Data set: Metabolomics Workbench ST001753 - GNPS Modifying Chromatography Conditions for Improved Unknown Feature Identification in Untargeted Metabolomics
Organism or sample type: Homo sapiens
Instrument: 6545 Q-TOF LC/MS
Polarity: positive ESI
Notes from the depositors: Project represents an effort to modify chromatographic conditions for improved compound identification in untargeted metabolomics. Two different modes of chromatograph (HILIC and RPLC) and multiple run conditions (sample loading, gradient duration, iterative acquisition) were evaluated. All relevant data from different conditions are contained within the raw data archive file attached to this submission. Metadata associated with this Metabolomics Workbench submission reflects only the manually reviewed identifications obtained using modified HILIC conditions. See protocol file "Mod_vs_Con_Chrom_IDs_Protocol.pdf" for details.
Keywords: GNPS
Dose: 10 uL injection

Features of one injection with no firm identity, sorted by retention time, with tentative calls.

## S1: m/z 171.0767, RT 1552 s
+++ (above 50% of base peak): 96.0688,125.0699 [C6H9N2O+ (loss of CH2O2)]. ++ (10-50%): 56.0495 [C3H6N+],97.0767 [C5H9N2+ (loss of C2H2O3)],171.0772 [C7H11N2O3+ precursor]. + (below 10%): 98.9488.
Assignment: Tentatively 1-methyl-5-imidazolelactic acid, Cn1cncc1CC(O)C(=O)O (C7H10N2O3, [M+H]+). Likely class: Azoles. This scan alone may not settle the call.
Chance of each structure for C7H10N2O3 [M+H]+: 1-methyl-5-imidazolelactic acid, Cn1cncc1CC(O)C(=O)O: 58% | 2-hydroxy-3-(1-methylimidazol-4-yl)propanoic acid, Cn1cnc(CC(O)C(=O)O)c1: 6% | something else: 36%

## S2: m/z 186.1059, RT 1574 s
+++ (above 50% of base peak): 127.0315 [C5H7N2S+ (loss of C3H9N)]. ++ (10-50%): 41.0383 [C3H5+],57.0695 [C4H9+],74.0969 [C4H12N+],100.0220 [C4H6NS+ (loss of C4H10N2)],130.1573,186.1064 [C8H16N3S+ precursor]. + (below 10%): 60.0794,67.0397,133.1035,150.0653.
Assignment: Tentative composition C8H16N3S+.
Chance of each structure for C8H16N3S [M]+: C[N+](C)(C)CCc1c[nH]c(=S)[nH]1: 19% | C[N+](C)(C)CCn1cc[nH]c1=S (in silico): 3% | something else: 78%

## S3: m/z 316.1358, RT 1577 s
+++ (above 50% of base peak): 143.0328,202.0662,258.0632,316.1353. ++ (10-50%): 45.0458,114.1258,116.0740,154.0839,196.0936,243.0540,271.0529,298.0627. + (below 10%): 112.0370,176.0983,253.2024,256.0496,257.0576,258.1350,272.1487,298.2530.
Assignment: Tentative composition C12H23NNaO7+. This scan alone may not settle the call.

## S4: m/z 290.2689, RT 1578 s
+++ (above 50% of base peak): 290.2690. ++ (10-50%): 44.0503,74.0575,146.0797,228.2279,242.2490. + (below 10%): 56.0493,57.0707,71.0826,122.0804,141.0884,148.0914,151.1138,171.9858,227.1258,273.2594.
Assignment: Ion formula C16H36NO3+; adduct and structure open. This scan alone may not settle the call.

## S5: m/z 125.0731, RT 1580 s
+++ (above 50% of base peak): 42.0335 [C2H4N+ (loss of C4H5NO)],84.0450 [C4H6NO+ (loss of C2H3N)]. ++ (10-50%): 79.0541,95.0600 [C5H7N2+ (loss of CH2O)],96.0668,97.0752 [C5H9N2+ (loss of CO)],125.0702 [C6H9N2O+ precursor]. + (below 10%): 59.0591,70.0663,81.0466,110.0816.
Assignment: Tentative composition C6H9N2O+.

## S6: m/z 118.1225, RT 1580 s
+++ (above 50% of base peak): 58.0653 [C3H8N+ (loss of C3H8O)],59.0733. ++ (10-50%): 44.0499 [C2H6N+ (loss of C4H10O)],72.0802 [C4H10N+ (loss of C2H6O)],100.1109,118.1214 [C6H16NO+ precursor]. + (below 10%): 45.0337 [C2H5O+ (loss of C4H11N)],46.0648 [C2H8N+ (loss of C4H8O)],74.0959 [C4H12N+ (loss of C2H4O)].
Assignment: [M+H]+ of C6H15NO, probably N,N-Diethylethanolamine, CCN(CC)CCO. Likely class: Organonitrogen compounds.
Chance of each structure for C6H15NO [M+H]+: N,N-Diethylethanolamine, CCN(CC)CCO: 80% | something else: 20%

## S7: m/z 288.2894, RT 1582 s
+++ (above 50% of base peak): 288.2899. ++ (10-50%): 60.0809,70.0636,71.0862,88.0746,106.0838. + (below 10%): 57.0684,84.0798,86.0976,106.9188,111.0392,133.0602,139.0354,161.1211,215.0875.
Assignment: Ion formula C17H38NO2+; adduct and structure open.

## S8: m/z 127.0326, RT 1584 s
+++ (above 50% of base peak): 41.0382 [C3H5+ (loss of C2H2N2S)],68.0496 [C4H6N+ (loss of CHNS)],69.0569. ++ (10-50%): 43.0293,43.0420,55.0301,55.0530,68.0248,69.0319,72.0803,85.0504,127.0309 [C5H7N2S+ precursor]. + (below 10%): 56.0507,57.9357,73.0102 [C3H5S+ (loss of C2H2N2)],85.0111 [C4H5S+ (loss of CH2N2)].
Assignment: Tentatively 4-ethenyl-1,3-dihydroimidazole-2-thione, C=Cc1c[nH]c(=S)[nH]1 (C5H6N2S, [M+H]+). This scan alone may not settle the call.
Chance of each structure for C5H6N2S [M+H]+: 4-ethenyl-1,3-dihydroimidazole-2-thione, C=Cc1c[nH]c(=S)[nH]1: 53% | C=c1[nH]c(=S)[nH]c1=C (in silico): 4% | 5-isothiocyanato-3,4-dihydro-2H-pyrrole, S=C=NC1=NCCC1: 3% | something else: 40%

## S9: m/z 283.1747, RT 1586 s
+++ (above 50% of base peak): 45.0334 [C2H5O+],89.0601 [C4H9O2+]. ++ (10-50%): 133.0848 [C6H13O3+]. + (below 10%): 69.0454,177.0882,177.1099,194.1503,222.0125,240.2699.
Assignment: Tentative composition C12H27O7+. Another ion of the same compound would help confirm this.

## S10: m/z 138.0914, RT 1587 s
+++ (above 50% of base peak): 121.0882 [C8H11N+•],138.0911 [C8H12NO+ precursor]. ++ (10-50%): 79.0556,93.0676. + (below 10%): 67.0406,67.0539 [C5H7+ (loss of C3H5NO)],69.0686,78.0447,80.0482,81.0564,95.0718,96.0780,109.0822,118.0654.
Assignment: Ion formula C8H12NO+; adduct and structure open. This scan alone may not settle the call.
Chance of each structure: 2,4,6-Trimethylpyridine 1-oxide, Cc1cc(C)[n+]([O-])c(C)c1 as [M+H]+: 15% | 1-hydroxy-3,4,5-trimethylpyridin-1-ium, Cc1c[n+](O)cc(C)c1C as [M]+: 8% | 1-hydroxy-2,3,4-trimethylpyridin-1-ium, Cc1cc[n+](O)c(C)c1C as [M]+: 8% | 1-hydroxy-2,3,6-trimethylpyridin-1-ium, Cc1ccc(C)[n+](O)c1C as [M]+: 8% | 2,4,5-trimethyl-1-oxidopyridin-1-ium, Cc1cc(C)[n+]([O-])cc1C as [M+H]+: 4% | something else: 57%

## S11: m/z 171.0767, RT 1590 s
+++ (above 50% of base peak): 96.0684,125.0710 [C6H9N2O+ (loss of CH2O2)]. ++ (10-50%): 171.0739. + (below 10%): 97.0741.
Assignment: Tentatively 1-methyl-5-imidazolelactic acid, Cn1cncc1CC(O)C(=O)O (C7H10N2O3, [M+H]+). Likely class: Azoles.
Chance of each structure for C7H10N2O3 [M+H]+: 1-methyl-5-imidazolelactic acid, Cn1cncc1CC(O)C(=O)O: 55% | 2-hydroxy-3-(1-methylimidazol-4-yl)propanoic acid, Cn1cnc(CC(O)C(=O)O)c1: 7% | something else: 38%

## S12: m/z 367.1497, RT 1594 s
+++ (above 50% of base peak): 170.0950,188.0677,229.0943 [C10H15NO5+•],332.1137 [C17H18NO6+ (loss of H2O + NH3)]. ++ (10-50%): 85.0280 [C4H5O2+],97.0639 [C6H9O+],109.0967,118.0481,118.0892,144.0816,145.0498 [C6H9O4+],146.0568,156.0819,160.0725,162.0721,182.0607 [C12H8NO+],182.1610,183.0918 [C12H11N2+],189.0718,198.0918 [C13H12NO+],202.0688,215.0830,217.1961,218.0663 [C8H12NO6+],220.0785,227.9787,240.0965,249.2570,254.0775 [C12H14O6+•],258.1103 [C12H18O6+•],271.1060,276.1181,303.1299 [C13H21NO7+•],305.1446,331.1236,349.1359.
Assignment: Likely formula C17H22N2O7 ([M+H]+, ion C17H23N2O7+).
Chance of each structure for C17H22N2O7 [M+H]+: 1-beta-D-Glucopyranosyl-L-tryptophan, NC(Cc1cn(C2OC(CO)C(O)C(O)C2O)c2ccccc12)C(=O)O: 32% | something else: 68%

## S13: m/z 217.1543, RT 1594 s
+++ (above 50% of base peak): 84.0814 [C5H10N+]. ++ (10-50%): 68.9137,69.0689 [C5H9+],86.0919,87.0317,110.0943,129.1372,130.0847,130.1230 [C7H16NO+ (loss of C3H5NO2)],135.0891,175.1409,199.1399,217.1529 [C10H21N2O3+ precursor]. + (below 10%): 112.1077,133.1033.
Assignment: Likely formula C10H20N2O3 ([M+H]+, ion C10H21N2O3+).
Chance of each structure for C10H20N2O3 [M+H]+: N2-acetyl,N6,N6-dimethyllysine, CC(=O)NC(CCCCN(C)C)C(=O)O: 15% | CC(=O)CN(C)CCCCC(N)C(=O)O (in silico): 3% | something else: 82%

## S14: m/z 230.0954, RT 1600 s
+++ (above 50% of base peak): 127.0325 [C5H7N2S+]. ++ (10-50%): 57.0699 [C4H9+],66.0327,69.0565,82.0654 [C5H8N+],107.0588,124.0861 [C6H10N3+],148.0853,149.0789,189.1096. + (below 10%): 41.0378 [C3H5+],55.0182 [C3H3O+],57.0316,58.0640,60.0807 [C3H10N+],67.0412,70.0647 [C4H8N+],85.0237,86.0042.
Assignment: Ion formula C9H16N3O2S+; adduct and structure open. Likely class: Carboxylic acids and derivatives. This scan alone may not settle the call.

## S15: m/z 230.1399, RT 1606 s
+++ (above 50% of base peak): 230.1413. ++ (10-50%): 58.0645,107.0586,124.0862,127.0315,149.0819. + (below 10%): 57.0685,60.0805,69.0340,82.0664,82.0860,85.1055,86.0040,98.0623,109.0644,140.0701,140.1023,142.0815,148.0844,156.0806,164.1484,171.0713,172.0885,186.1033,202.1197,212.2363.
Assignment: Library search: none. Formula: undetermined. By mass alone: 156.0806 C11H10N+, 149.0819 C7H9N4+, 124.0862 C6H10N3+, 69.0340 C4H5O+, 60.0805 C3H10N+, 58.0645 C3H8N+.

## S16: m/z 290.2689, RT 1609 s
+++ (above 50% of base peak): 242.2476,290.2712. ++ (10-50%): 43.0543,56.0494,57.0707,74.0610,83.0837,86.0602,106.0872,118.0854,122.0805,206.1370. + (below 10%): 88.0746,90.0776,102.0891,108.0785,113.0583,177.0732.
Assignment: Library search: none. Tentative formulas, best first: C16H36NO3+, score 0.51. Assuming C16H36NO3+: assigned ions: 242.2476 C15H32NO+, 122.0805 C4H12NO3+, 118.0854 C5H12NO2+, 86.0602 C4H8NO+, 57.0707 C4H9+, 56.0494 C3H6N+, 43.0543 C3H7+.
